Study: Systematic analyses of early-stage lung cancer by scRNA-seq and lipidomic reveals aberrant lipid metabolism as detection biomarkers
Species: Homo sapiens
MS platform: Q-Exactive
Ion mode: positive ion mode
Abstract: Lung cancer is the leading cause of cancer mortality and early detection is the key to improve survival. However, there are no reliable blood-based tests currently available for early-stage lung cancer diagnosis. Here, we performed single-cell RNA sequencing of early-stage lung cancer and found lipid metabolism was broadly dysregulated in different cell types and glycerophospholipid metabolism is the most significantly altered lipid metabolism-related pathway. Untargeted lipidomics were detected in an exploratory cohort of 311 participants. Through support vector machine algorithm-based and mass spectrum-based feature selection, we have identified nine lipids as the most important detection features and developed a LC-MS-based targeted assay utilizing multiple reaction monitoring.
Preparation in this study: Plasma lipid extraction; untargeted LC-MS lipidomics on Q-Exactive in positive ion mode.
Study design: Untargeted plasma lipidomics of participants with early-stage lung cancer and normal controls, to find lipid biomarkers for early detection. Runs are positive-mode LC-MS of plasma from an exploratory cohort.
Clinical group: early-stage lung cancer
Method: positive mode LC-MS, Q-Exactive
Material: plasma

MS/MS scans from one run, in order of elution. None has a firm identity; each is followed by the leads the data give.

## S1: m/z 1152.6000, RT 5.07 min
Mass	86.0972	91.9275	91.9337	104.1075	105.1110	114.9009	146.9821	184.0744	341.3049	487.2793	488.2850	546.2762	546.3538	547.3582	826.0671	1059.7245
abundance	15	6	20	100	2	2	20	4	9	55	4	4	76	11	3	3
By mass alone: 104.1075 C5H14NO+, 86.0972 C5H12N+. Formula: undetermined. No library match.

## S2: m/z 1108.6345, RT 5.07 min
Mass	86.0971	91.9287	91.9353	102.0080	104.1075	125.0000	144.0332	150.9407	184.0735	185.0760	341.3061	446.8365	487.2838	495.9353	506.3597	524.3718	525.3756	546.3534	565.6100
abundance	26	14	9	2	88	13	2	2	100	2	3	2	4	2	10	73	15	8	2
By mass alone: 104.1075 C5H14NO+, 86.0971 C5H12N+. Formula: undetermined. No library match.

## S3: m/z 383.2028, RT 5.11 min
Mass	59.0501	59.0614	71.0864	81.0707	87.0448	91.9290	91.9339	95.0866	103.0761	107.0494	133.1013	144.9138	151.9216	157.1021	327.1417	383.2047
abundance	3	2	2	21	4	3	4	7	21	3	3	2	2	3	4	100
[M+Na]+ of C18H32O7; best candidate, uncertain: Tributyl citrate, CCCCOC(=O)CC(O)(CC(=O)OCCCC)C(=O)OCCCC. This ion alone may not settle the call. Estimated probability 0.66.
Peak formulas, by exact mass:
- 383.2047 = C18H32NaO7+ (precursor)
- 327.1417 = C14H24NaO7+
- 157.1021 = C12H13+
- 133.1013 = C10H13+
- 107.0494 = C7H7O+
- 103.0761 = C5H11O2+
- 95.0866 = C7H11+
- 87.0448 = C4H7O2+
- 81.0707 = C6H9+
- 71.0864 = C5H11+
- 59.0501 = C3H7O+

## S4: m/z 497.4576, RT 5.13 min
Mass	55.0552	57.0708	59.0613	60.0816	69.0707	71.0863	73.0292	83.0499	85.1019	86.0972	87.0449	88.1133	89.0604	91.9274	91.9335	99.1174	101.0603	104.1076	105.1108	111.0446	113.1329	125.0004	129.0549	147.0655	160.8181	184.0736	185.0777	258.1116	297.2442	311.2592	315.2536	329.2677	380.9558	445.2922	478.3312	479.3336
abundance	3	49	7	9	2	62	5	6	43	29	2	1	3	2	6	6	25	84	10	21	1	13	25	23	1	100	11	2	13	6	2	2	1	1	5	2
By mass alone: 104.1076 C5H14NO+, 99.1174 C7H15+, 86.0972 C5H12N+, 85.1019 C6H13+, 71.0863 C5H11+, 60.0816 C3H10N+, 59.0613 C2H7N2+, 57.0708 C4H9+. Formula: undetermined. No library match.

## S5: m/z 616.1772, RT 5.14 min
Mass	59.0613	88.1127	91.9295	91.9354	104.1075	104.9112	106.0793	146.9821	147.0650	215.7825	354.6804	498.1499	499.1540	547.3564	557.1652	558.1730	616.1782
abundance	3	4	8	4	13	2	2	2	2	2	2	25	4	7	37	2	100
By mass alone: 104.1075 C5H14NO+, 88.1127 C5H14N+, 59.0613 C2H7N2+. Formula: undetermined. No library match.

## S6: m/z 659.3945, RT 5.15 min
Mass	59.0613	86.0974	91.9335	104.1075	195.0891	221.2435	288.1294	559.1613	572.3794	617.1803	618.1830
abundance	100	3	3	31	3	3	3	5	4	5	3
By mass alone: 104.1075 C5H14NO+, 59.0613 C2H7N2+. Formula: undetermined. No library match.

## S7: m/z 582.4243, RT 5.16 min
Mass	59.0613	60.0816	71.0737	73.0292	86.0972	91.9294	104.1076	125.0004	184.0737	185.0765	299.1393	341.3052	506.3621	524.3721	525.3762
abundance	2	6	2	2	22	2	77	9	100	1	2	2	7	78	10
By mass alone: 104.1076 C5H14NO+, 86.0972 C5H12N+, 60.0816 C3H10N+. Formula: undetermined. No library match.

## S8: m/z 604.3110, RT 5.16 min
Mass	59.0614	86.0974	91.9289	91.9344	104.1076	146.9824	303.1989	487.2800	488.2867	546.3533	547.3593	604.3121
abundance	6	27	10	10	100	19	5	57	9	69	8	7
By mass alone: 104.1076 C5H14NO+, 86.0974 C5H12N+, 59.0614 C2H7N2+. Formula: undetermined. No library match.

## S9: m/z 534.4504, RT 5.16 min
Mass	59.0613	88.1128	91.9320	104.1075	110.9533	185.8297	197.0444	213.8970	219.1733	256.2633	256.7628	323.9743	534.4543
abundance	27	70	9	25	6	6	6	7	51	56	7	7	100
By mass alone: 104.1075 C5H14NO+, 88.1128 C5H14N+, 59.0613 C2H7N2+. Formula: undetermined. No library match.

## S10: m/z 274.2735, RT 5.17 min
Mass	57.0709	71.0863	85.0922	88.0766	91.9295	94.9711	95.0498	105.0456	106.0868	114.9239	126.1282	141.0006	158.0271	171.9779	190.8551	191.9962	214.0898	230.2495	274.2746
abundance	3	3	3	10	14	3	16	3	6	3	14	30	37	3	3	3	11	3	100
Composition C16H36NO2+; not identified further.

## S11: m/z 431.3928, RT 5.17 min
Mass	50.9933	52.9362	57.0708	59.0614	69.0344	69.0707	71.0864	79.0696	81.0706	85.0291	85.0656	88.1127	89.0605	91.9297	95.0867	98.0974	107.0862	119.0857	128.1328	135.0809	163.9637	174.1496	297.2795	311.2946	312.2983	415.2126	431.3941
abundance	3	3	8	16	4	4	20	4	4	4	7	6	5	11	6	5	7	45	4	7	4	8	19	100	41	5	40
By mass alone: 107.0862 C8H11+, 95.0867 C7H11+, 88.1127 C5H14N+, 71.0864 C5H11+, 59.0614 C2H7N2+, 57.0708 C4H9+. Formula: undetermined. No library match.

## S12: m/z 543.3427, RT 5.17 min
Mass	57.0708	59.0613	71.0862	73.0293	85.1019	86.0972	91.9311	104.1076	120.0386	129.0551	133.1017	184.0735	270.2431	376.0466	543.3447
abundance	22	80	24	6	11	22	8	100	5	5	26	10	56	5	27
By mass alone: 133.1017 C10H13+, 104.1076 C5H14NO+, 86.0972 C5H12N+, 85.1019 C6H13+, 73.0293 C3H5O2+, 71.0862 C5H11+, 59.0613 C2H7N2+, 57.0708 C4H9+. Tentative formulas, best first: C31H47N2O6+ (score 0.29, explains 89%). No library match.

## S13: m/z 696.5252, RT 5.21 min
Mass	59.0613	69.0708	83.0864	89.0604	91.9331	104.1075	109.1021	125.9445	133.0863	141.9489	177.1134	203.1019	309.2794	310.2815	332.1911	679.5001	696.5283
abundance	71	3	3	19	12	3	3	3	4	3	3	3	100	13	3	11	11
Tentatively CCCCCCCCC=CCCCCCCCC(=O)OCCOCCOCCOCCOCCOCCOCCOCCOCCO or a related isomer (C36H70O11, [M+NH4]+). Class: Fatty Acyls. Estimated probability 0.57.
Ranked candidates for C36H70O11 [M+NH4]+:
- 0.57 CCCCCCCCC=CCCCCCCCC(=O)OCCOCCOCCOCCOCCOCCOCCOCCOCCO
- 0.43 something else
Peak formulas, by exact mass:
- 696.5283 = C36H74NO11+ (precursor)
- 679.5001 = C36H71O11+
- 309.2794 = C20H37O2+
- 89.0604 = C4H9O2+

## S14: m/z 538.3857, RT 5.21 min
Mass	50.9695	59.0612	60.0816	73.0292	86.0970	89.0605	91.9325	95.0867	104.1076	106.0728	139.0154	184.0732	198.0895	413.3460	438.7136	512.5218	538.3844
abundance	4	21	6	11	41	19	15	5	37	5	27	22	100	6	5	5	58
By mass alone: 104.1076 C5H14NO+, 95.0867 C7H11+, 89.0605 C4H9O2+, 86.0970 C5H12N+, 73.0292 C3H5O2+, 60.0816 C3H10N+, 59.0612 C2H7N2+. Tentative formulas, best first: C29H52N3O6+ (score 0.17, explains 80%). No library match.

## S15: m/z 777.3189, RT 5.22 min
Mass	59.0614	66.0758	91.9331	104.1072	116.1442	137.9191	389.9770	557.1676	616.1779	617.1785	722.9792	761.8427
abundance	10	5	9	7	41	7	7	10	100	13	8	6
By mass alone: 116.1442 C7H18N+, 104.1072 C5H14NO+, 59.0614 C2H7N2+. Formula: undetermined. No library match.

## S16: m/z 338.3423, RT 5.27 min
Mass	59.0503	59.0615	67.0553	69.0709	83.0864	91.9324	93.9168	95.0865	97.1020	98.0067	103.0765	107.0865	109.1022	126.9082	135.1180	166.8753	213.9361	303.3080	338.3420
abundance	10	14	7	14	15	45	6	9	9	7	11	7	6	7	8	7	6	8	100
Composition C22H44NO+; not identified further. This scan alone may not settle the call.
